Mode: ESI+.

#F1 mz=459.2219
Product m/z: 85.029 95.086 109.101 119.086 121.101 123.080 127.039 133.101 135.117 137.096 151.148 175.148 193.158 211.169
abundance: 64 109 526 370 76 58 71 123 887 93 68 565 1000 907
Tentatively CC1=CC(=O)CC(C)(C)C1CCC(C)OC1OC(COC(=O)CC(=O)O)C(O)C(O)C1O or a related isomer (C22H34O10, [M+H]+). Eluted at 5.1 min.
Chance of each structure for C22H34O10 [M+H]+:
- 0.70 CC1=CC(=O)CC(C)(C)C1CCC(C)OC1OC(COC(=O)CC(=O)O)C(O)C(O)C1O
- 0.30 something else
Assigned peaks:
- 85.029: C4H5O2+
- 95.086: C7H11+
- 109.101: C8H13+
- 119.086: C9H11+
- 121.101: C9H13+
- 123.080: C8H11O+
- 127.039: C6H7O3+
- 133.101: C10H13+
- 135.117: C10H15+
- 137.096: C9H13O+
- 151.148: C11H19+
- 175.148: C13H19+
- 193.158: C13H21O+
- 211.169: C13H23O2+

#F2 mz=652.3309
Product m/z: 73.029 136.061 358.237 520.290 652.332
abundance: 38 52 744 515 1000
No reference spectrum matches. Candidate ion formulas, none certain: C33H50NO12+ (score 0.12, explains 86%). Mass differences fit C5H8O4 to 520.290. Low-mass fragments fit 73.029 C3H5O2+. Eluted at 5.1 min.

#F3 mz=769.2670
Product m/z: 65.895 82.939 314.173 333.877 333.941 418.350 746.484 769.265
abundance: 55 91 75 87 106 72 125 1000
The ion is C37H46NaO16+. This scan alone may not settle the call. Eluted at 5.1 min.

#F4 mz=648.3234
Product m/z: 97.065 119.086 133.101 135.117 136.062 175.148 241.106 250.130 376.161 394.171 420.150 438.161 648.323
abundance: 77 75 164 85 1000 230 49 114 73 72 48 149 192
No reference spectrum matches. No confident formula. Low-mass fragments fit 135.117 C10H15+, 133.101 C10H13+, 119.086 C9H11+, 97.065 C6H9O+. Eluted at 5.1 min.

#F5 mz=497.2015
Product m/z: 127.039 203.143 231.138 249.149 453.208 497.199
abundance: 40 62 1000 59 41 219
Likely formula C24H32O11 ([M+H]+, ion C24H33O11+). Eluted at 5.2 min.
Assigned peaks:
- 127.039: C6H7O3+
- 203.143: C14H19O+
- 231.138: C15H19O2+
- 249.149: C15H21O3+
- 497.199: C24H33O11+ precursor

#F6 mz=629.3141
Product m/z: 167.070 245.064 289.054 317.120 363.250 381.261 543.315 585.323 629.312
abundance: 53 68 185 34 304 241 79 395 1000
Likely formula C29H50O13 ([M+Na]+, ion C29H50NaO13+). Eluted at 5.3 min.
Assigned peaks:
- 167.070: C9H11O3+
- 245.064: C8H14NaO7+
- 289.054: C9H14NaO9+
- 317.120: C12H22NaO8+
- 363.250: C20H36NaO4+
- 381.261: C20H38NaO5+
- 543.315: C26H48NaO10+ (loss of C3H2O3)
- 585.323: C28H50NaO11+ (loss of CO2)
- 629.312: C29H50NaO13+ precursor

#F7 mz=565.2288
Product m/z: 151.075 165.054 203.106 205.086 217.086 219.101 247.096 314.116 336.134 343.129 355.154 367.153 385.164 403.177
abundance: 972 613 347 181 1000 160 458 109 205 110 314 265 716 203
Best ion formula, uncertain: C26H38NaO12+. This scan alone may not settle the call. Eluted at 5.3 min.
Assigned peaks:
- 151.075: C9H11O2+
- 165.054: C9H9O3+
- 203.106: C13H15O2+
- 205.086: C12H13O3+
- 217.086: C13H13O3+
- 219.101: C13H15O3+
- 247.096: C14H15O4+
- 367.153: C20H24NaO5+
- 385.164: C20H26NaO6+
- 403.177: C22H27O7+

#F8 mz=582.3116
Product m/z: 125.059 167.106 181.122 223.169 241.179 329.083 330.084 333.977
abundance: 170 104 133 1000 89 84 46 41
Best ion formula, uncertain: C26H48NO13+. Eluted at 5.4 min.
Assigned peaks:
- 125.059: C7H9O2+
- 167.106: C10H15O2+
- 181.122: C11H17O2+
- 223.169: C14H23O2+
- 241.179: C14H25O3+

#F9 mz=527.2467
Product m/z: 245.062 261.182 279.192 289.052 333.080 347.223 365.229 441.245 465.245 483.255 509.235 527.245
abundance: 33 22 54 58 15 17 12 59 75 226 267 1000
Likely formula C24H40O11 ([M+Na]+, ion C24H40NaO11+). Eluted at 5.4 min.
Assigned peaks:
- 245.062: C8H14NaO7+
- 261.182: C15H26NaO2+
- 279.192: C15H28NaO3+
- 289.052: C9H14NaO9+
- 333.080: C11H18NaO10+
- 347.223: C21H31O4+
- 365.229: C19H34NaO5+
- 441.245: C21H38NaO8+ (loss of C3H2O3)
- 465.245: C23H38NaO8+ (loss of CH2O3)
- 483.255: C23H40NaO9+ (loss of CO2)
- 509.235: C24H38NaO10+ (loss of H2O)
- 527.245: C24H40NaO11+ precursor

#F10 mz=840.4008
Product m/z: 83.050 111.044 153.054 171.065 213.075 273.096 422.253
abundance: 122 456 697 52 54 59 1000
Best ion formula, uncertain: C39H63NNaO17+. Another ion of the same compound would help confirm this. Eluted at 5.4 min.
Assigned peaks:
- 83.050: C5H7O+
- 111.044: C6H7O2+
- 153.054: C8H9O3+
- 171.065: C8H11O4+
- 213.075: C10H13O5+
- 273.096: C12H17O7+

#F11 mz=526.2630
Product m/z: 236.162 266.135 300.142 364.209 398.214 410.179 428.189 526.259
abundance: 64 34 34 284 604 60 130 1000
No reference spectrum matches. Candidate ion formulas, none certain: C24H41NNaO10+ (score 0.13, explains 84%). Mass differences fit C6H10O5 to 364.209. Eluted at 5.4 min.

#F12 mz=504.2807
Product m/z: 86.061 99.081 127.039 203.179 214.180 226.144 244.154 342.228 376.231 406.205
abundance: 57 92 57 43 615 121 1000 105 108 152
Best ion formula, uncertain: C24H42NO10+. Eluted at 5.4 min.
Assigned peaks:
- 86.061: C4H8NO+
- 99.081: C6H11O+
- 127.039: C6H7O3+
- 203.179: C15H23+
- 214.180: C12H24NO2+
- 226.144: C12H20NO3+
- 244.154: C12H22NO4+
- 342.228: C18H32NO5+
- 376.231: C18H34NO7+
- 406.205: C18H32NO9+ (loss of C6H10O)

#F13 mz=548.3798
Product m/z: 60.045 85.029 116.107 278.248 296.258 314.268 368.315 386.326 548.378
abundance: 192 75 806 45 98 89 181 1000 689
Best ion formula, uncertain: C28H54NO9+. Eluted at 5.5 min.
Assigned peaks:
- 60.045: C2H6NO+
- 85.029: C4H5O2+
- 116.107: C6H14NO+
- 278.248: C18H32NO+
- 296.258: C18H34NO2+
- 314.268: C18H36NO3+
- 368.315: C22H42NO3+
- 386.326: C22H44NO4+
- 548.378: C28H54NO9+ precursor

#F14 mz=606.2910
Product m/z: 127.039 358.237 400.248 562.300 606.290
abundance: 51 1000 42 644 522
Best ion formula, uncertain: C31H44NO11+. Eluted at 5.5 min.
Assigned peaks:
- 127.039: C6H7O3+
- 358.237: C22H32NO3+
- 400.248: C24H34NO4+
- 562.300: C30H44NO9+ (loss of CO2)
- 606.290: C31H44NO11+ precursor

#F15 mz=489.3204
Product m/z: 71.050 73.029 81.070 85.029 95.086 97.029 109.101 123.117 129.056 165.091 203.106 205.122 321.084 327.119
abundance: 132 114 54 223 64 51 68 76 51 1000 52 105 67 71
The ion is C29H45O6+. This scan alone may not settle the call. Eluted at 5.5 min.
Assigned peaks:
- 71.050: C4H7O+
- 73.029: C3H5O2+
- 81.070: C6H9+
- 85.029: C4H5O2+
- 95.086: C7H11+
- 97.029: C5H5O2+
- 109.101: C8H13+
- 123.117: C9H15+
- 129.056: C6H9O3+
- 165.091: C10H13O2+
- 203.106: C13H15O2+
- 205.122: C13H17O2+

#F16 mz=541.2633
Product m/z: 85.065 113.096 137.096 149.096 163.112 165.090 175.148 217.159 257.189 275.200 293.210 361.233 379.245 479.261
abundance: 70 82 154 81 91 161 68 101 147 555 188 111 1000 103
Likely formula C27H40O11 ([M+H]+, ion C27H41O11+). This scan alone may not settle the call. Eluted at 5.6 min.
Assigned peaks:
- 85.065: C5H9O+
- 113.096: C7H13O+
- 137.096: C9H13O+
- 149.096: C10H13O+
- 163.112: C11H15O+
- 165.090: C10H13O2+
- 175.148: C13H19+
- 217.159: C15H21O+
- 257.189: C18H25O+
- 275.200: C18H27O2+
- 293.210: C18H29O3+

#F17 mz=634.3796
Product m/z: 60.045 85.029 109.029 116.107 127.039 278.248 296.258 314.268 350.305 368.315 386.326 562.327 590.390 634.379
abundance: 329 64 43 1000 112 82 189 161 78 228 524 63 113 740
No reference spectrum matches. Candidate ion formulas, none certain: C31H56NO12+ (score 0.84, explains 96%). Top candidate: [M+H]+ of C31H55NO12. Under C31H56NO12+: peaks explained: 590.390 C30H56NO10+, 386.326 C22H44NO4+, 368.315 C22H42NO3+, 350.305 C22H40NO2+, 314.268 C18H36NO3+, 296.258 C18H34NO2+, 278.248 C18H32NO+, 127.039 C6H7O3+, 116.107 C6H14NO+, 109.029 C6H5O2+, 85.029 C4H5O2+, 60.045 C2H6NO+. Mass differences fit CO2 to 590.390. Eluted at 5.6 min.

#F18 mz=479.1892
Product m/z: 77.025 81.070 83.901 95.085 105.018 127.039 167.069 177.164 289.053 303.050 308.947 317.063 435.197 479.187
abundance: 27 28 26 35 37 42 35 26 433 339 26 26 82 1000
Best ion formula, uncertain: C22H32NaO10+. Eluted at 5.6 min.
Chance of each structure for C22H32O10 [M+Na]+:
- 0.15 CC1=CC(=O)CC(C)(C)C1C=CC(C)OC1OC(COC(=O)CC(=O)O)C(O)C(O)C1O (in silico)
- 0.85 something else
Assigned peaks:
- 81.070: C6H9+
- 95.085: C7H11+
- 105.018: C3H5O4+
- 127.039: C6H7O3+
- 177.164: C13H21+
- 289.053: C9H14NaO9+
- 317.063: C14H14NaO7+
- 479.187: C22H32NaO10+ precursor

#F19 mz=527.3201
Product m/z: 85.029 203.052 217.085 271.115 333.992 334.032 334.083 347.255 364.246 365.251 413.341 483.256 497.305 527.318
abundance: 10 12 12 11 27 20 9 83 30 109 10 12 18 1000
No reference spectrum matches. No confident formula. Mass differences fit C6H12O6 to 347.255. Low-mass fragments fit 85.029 C4H5O2+. Eluted at 5.7 min.

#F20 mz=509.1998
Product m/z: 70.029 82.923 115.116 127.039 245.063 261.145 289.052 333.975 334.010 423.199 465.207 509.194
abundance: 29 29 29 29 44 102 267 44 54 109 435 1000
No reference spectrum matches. No confident formula. Mass differences fit C3H2O3 to 423.199. Low-mass fragments fit 70.029 C3H4NO+. Eluted at 5.7 min.

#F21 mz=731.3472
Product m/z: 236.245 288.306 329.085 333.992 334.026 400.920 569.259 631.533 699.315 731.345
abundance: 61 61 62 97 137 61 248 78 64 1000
Best ion formula, uncertain: C35H55O16+. Another ion of the same compound would help confirm this. Eluted at 5.7 min.

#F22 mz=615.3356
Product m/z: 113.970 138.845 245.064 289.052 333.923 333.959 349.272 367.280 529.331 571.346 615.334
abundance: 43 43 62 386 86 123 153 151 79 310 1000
Likely formula C29H52O12 ([M+Na]+, ion C29H52NaO12+). Eluted at 5.8 min.
Assigned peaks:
- 245.064: C8H14NaO7+
- 289.052: C9H14NaO9+
- 349.272: C20H38NaO3+
- 571.346: C28H52NaO10+ (loss of CO2)
- 615.334: C29H52NaO12+ precursor

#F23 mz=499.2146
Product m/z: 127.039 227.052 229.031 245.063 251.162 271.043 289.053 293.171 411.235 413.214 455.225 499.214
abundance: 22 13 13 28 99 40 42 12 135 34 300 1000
Likely formula C22H36O11 ([M+Na]+, ion C22H36NaO11+). Eluted at 5.8 min.
Assigned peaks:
- 127.039: C6H7O3+
- 227.052: C8H12NaO6+
- 229.031: C7H10NaO7+
- 245.063: C8H14NaO7+
- 251.162: C13H24NaO3+
- 271.043: C9H12NaO8+
- 289.053: C9H14NaO9+
- 293.171: C15H26NaO4+
- 411.235: C20H36NaO7+ (loss of C2O4)
- 413.214: C19H34NaO8+ (loss of C3H2O3)
- 455.225: C21H36NaO9+ (loss of CO2)
- 499.214: C22H36NaO11+ precursor

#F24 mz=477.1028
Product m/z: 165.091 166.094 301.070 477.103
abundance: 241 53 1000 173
Likely formula C22H20O12 ([M+H]+, ion C22H21O12+). Eluted at 5.8 min.
Chance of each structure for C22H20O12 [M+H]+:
- 0.05 Chrysoeriol glucuronide, COc1cc(-c2cc(=O)c3c(O)cc(OC4OC(C(=O)O)C(O)C(O)C4O)cc3o2)ccc1O
- 0.04 6-O-Methylscutellarin, COc1c(OC2OC(C(=O)O)C(O)C(O)C2O)cc2oc(-c3ccc(O)cc3)cc(=O)c2c1O
- 0.04 Diosmetin 7-glucuronide, COc1ccc(-c2cc(=O)c3c(O)cc(OC4OC(C(=O)O)C(O)C(O)C4O)cc3o2)cc1O
- 0.87 something else
Assigned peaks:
- 165.091: C10H13O2+
- 301.070: C16H13O6+
- 477.103: C22H21O12+ precursor

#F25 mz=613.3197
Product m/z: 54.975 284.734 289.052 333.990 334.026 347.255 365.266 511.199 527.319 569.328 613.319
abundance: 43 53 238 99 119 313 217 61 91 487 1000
Likely formula C29H50O12 ([M+Na]+, ion C29H50NaO12+). Eluted at 5.9 min.
Assigned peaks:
- 289.052: C9H14NaO9+
- 347.255: C20H36NaO3+
- 365.266: C20H38NaO4+
- 527.319: C26H48NaO9+ (loss of C3H2O3)
- 569.328: C28H50NaO10+ (loss of CO2)
- 613.319: C29H50NaO12+ precursor

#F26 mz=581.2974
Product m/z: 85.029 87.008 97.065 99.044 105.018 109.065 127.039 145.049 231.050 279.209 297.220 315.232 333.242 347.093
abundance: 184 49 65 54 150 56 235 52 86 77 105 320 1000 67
Best ion formula, uncertain: C30H45O11+. Eluted at 5.9 min.
Assigned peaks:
- 85.029: C4H5O2+
- 87.008: C3H3O3+
- 97.065: C6H9O+
- 99.044: C5H7O2+
- 105.018: C3H5O4+
- 109.065: C7H9O+
- 127.039: C6H7O3+
- 145.049: C6H9O4+
- 231.050: C9H11O7+
- 297.220: C21H29O+
- 315.232: C21H31O2+
- 333.242: C21H33O3+

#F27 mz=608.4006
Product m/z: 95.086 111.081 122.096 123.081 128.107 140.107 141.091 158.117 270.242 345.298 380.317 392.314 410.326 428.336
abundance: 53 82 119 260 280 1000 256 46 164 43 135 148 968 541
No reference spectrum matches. Candidate ion formulas, none certain: C30H58NO11+ (score 0.70, explains 92%). Under C30H58NO11+: peaks explained: 428.336 C24H46NO5+, 410.326 C24H44NO4+, 380.317 C23H42NO3+, 270.242 C16H32NO2+, 158.117 C8H16NO2+, 141.091 C8H13O2+, 123.081 C8H11O+, 111.081 C7H11O+, 95.086 C7H11+. Mass differences fit C6H12O6 to 428.336. Eluted at 6.0 min.

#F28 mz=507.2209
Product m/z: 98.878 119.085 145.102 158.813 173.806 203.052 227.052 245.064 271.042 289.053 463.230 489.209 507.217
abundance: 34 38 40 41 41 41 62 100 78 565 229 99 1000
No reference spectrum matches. Candidate ion formulas, none certain: C24H36NaO10+ (score 0.67, explains 78%). Top candidate: [M+Na]+ of C24H36O10. Under C24H36NaO10+: fragment formulas: 489.209 C24H34NaO9+, 463.230 C23H36NaO8+, 289.053 C9H14NaO9+, 271.042 C9H12NaO8+, 245.064 C8H14NaO7+, 227.052 C8H12NaO6+, 203.052 C6H12NaO6+, 145.102 C11H13+, 119.085 C9H11+. Mass differences fit H2O to 489.209, CO2 to 463.230. Eluted at 6.0 min.

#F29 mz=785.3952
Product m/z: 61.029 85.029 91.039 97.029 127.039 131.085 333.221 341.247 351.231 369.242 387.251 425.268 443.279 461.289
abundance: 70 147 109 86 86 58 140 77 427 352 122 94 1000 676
Best ion formula, uncertain: C39H61O16+. Eluted at 6.0 min.
Assigned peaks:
- 61.029: C2H5O2+
- 85.029: C4H5O2+
- 91.039: C3H7O3+
- 97.029: C5H5O2+
- 127.039: C6H7O3+
- 131.085: C10H11+
- 333.221: C24H29O+
- 341.247: C23H33O2+
- 351.231: C24H31O2+
- 369.242: C24H33O3+
- 387.251: C24H35O4+
- 425.268: C27H37O4+
- 443.279: C27H39O5+
- 461.289: C27H41O6+

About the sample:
Organism or sample type: Tilia americana
MS platform: Orbitrap Fusion
Study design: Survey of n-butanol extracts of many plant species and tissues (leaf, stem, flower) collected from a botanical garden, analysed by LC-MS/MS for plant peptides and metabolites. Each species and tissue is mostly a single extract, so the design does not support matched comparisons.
Run details: setting: botanical garden, adult live plants; material: leaf
Project: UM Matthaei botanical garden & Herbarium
